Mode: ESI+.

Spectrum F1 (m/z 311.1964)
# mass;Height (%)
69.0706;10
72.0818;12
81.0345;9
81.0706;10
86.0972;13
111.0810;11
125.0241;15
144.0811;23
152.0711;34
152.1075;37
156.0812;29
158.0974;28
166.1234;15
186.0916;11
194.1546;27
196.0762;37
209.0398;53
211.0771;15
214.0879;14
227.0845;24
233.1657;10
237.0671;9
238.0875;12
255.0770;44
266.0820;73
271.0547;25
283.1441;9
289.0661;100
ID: Tentative composition C16H27N2O4+. Much of the strong signal is not assigned to this ion. Eluted at 678 s.

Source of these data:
Source given for the study: cereal vinegar sediment (food)
Mass spectrometer: Q Exactive HF-X
Extract: 80% methanol
Method: positive mode, HSS T3, Q Exactive HF-X
Material: cereal vinegar sediment
Dataset: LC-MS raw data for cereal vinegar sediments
